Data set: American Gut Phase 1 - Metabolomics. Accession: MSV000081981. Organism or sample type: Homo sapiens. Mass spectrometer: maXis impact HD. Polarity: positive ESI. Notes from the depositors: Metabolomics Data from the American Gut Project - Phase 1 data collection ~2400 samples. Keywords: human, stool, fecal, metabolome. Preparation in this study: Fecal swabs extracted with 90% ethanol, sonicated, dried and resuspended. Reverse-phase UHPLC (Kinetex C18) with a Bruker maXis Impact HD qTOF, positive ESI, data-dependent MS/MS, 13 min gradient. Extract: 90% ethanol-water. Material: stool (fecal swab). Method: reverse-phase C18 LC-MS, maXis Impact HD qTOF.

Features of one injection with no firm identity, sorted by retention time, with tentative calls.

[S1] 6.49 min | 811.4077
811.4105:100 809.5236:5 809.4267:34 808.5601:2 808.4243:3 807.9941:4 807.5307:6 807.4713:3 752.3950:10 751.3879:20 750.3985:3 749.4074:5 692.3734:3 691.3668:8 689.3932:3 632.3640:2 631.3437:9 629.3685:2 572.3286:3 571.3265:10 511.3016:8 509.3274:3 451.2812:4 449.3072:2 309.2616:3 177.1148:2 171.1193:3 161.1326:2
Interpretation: Ion formula probably C39H64NaO16+. A better scan would help confirm this. Confidence 0.81.
Annotated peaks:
161.1326 = C12H17+
449.3072 = C23H45O8+
451.2812 = C27H40NaO4+
511.3016 = C29H44NaO6+
571.3265 = C31H48NaO8+
631.3437 = C33H52NaO10+
689.3932 = C31H61O16+
749.4074 = C38H62NaO13+ (CH2O3 lost)
811.4105 = C39H64NaO16+ precursor

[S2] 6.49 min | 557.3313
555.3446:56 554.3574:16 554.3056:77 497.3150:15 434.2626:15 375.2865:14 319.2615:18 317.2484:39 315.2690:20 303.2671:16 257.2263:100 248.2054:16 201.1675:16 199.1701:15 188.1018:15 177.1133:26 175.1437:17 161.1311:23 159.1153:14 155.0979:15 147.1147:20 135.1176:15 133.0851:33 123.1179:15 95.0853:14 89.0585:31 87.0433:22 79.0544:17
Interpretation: Ion formula probably C29H49O10+.

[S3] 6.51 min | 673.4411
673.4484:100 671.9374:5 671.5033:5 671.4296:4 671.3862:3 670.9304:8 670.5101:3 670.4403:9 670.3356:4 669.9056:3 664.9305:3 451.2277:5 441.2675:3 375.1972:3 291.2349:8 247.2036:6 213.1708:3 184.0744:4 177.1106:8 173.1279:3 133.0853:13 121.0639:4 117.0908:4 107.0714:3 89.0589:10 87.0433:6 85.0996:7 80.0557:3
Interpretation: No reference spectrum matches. Formula: undetermined. Low-mass fragments fit 89.0589 C4H9O2+, 87.0433 C4H7O2+. Possible markers: 89.0589 (polyethylene glycol unit).

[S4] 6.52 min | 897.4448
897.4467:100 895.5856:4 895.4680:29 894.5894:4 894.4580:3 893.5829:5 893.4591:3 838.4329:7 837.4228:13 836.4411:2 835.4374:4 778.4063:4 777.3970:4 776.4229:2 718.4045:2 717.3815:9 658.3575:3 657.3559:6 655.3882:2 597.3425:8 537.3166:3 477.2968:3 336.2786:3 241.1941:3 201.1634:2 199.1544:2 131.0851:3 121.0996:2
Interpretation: Ion formula probably C43H70NaO18+. A better scan would help confirm this. Confidence 0.79.
Annotated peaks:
131.0851 = C10H11+
201.1634 = C15H21+
241.1941 = C18H25+
537.3166 = C31H46NaO6+
597.3425 = C26H54NaO13+
657.3559 = C35H54NaO10+
658.3575 = C33H54O13+•
717.3815 = C37H58NaO12+
777.3970 = C39H62NaO14+
778.4063 = C39H63NaO14+•
837.4228 = C41H66NaO16+ (C2H4O2 lost)
897.4467 = C43H70NaO18+ precursor

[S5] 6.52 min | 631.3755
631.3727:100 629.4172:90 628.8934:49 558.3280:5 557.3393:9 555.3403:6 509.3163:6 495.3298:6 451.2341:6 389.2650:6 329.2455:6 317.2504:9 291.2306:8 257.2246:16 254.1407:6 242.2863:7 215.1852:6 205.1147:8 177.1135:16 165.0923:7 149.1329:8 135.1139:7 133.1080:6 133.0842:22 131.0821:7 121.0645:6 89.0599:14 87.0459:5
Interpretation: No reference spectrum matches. Formula: undetermined. Low-mass fragments fit 149.1329 C11H17+, 89.0599 C4H9O2+. Possible markers: 89.0599 (polyethylene glycol unit).

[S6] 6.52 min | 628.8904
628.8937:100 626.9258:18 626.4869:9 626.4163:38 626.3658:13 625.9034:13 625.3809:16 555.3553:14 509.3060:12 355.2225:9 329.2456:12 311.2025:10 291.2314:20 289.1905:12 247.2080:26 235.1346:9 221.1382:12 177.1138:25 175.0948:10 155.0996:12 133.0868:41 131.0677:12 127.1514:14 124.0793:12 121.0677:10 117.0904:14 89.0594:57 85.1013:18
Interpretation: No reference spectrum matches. Formula: undetermined. Low-mass fragments fit 89.0594 C4H9O2+, 85.1013 C6H13+. Possible markers: 89.0594 (polyethylene glycol unit).

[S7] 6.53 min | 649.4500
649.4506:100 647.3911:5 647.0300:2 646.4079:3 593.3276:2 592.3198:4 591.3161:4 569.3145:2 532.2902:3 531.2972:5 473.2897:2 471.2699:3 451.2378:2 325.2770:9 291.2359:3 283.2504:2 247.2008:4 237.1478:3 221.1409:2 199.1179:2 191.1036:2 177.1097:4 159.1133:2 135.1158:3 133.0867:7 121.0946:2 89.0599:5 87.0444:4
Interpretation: Ion formula probably C32H66NaO11+. A better scan would help confirm this.

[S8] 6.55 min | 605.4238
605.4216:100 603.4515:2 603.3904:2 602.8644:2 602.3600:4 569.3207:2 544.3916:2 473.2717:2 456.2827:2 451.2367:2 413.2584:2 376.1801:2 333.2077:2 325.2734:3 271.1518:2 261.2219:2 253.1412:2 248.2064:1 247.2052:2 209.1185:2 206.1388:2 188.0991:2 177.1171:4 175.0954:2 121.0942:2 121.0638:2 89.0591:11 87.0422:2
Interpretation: [M+Na]+ of C30H62O10; a weak lead is Polidocanol, CCCCCCCCCCCCOCCOCCOCCOCCOCCOCCOCCOCCOCCO or something close to it.
